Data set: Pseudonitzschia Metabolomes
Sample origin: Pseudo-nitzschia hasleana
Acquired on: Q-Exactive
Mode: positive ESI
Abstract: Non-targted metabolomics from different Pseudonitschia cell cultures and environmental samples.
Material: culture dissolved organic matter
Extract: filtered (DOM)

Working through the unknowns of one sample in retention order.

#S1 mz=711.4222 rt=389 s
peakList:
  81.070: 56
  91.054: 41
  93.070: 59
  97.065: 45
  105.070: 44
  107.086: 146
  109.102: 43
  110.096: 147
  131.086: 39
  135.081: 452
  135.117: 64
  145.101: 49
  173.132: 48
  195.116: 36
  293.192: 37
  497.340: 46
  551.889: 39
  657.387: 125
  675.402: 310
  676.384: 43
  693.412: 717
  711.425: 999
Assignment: Ion formula probably C40H59N2O9+. Another ion of the same compound would help confirm this.
Peaks:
m/z 81.070 C6H9+
m/z 91.054 C7H7+
m/z 93.070 C7H9+
m/z 97.065 C6H9O+
m/z 105.070 C8H9+
m/z 107.086 C8H11+
m/z 109.102 C8H13+
m/z 110.096 C7H12N+
m/z 131.086 C10H11+
m/z 135.081 C9H11O+
m/z 135.117 C10H15+
m/z 145.101 C11H13+
m/z 173.132 C13H17+
m/z 195.116 C15H15+
m/z 497.340 C35H45O2+
m/z 657.387 C37H55NO9+•
m/z 675.402 C40H55N2O7+
m/z 676.384 C40H54NO8+
m/z 693.412 C40H57N2O8+
m/z 711.425 C40H59N2O9+ (precursor)

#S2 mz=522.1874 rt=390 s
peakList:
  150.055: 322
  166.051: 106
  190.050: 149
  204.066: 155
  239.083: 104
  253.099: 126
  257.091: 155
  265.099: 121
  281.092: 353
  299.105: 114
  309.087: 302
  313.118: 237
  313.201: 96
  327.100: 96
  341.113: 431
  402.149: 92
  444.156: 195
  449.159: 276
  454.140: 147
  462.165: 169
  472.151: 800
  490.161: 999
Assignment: Ion C27H28N3O8+, likely [M+H]+ of C27H27N3O8; structure open.
Peaks:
m/z 150.055 C8H8NO2+
m/z 166.051 C8H8NO3+
m/z 190.050 C10H8NO3+
m/z 204.066 C11H10NO3+
m/z 281.092 C16H13N2O3+
m/z 299.105 C19H13N3O+•
m/z 309.087 C17H13N2O4+
m/z 313.118 C17H17N2O4+
m/z 341.113 C18H17N2O5+
m/z 444.156 C25H22N3O5+
m/z 449.159 C26H25O7+
m/z 454.140 C26H20N3O5+
m/z 472.151 C26H22N3O6+
m/z 490.161 C26H24N3O7+

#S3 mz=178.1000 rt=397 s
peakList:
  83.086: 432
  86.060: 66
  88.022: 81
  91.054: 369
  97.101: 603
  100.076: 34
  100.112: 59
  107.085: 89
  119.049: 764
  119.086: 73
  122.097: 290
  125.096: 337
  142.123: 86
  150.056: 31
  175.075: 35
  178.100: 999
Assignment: Tentatively 8-chlorooctanamide, NC(=O)CCCCCCCCl (C8H16ClNO, [M+H]+).
Peaks:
m/z 83.086 C6H11+
m/z 86.060 C4H8NO+
m/z 97.101 C7H13+
m/z 100.076 C5H10NO+
m/z 100.112 C6H14N+
m/z 142.123 C8H16NO+
m/z 178.100 C8H17ClNO+ (precursor)
Ranked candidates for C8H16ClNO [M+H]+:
8-chlorooctanamide, NC(=O)CCCCCCCCl (52%)
not listed (48%)
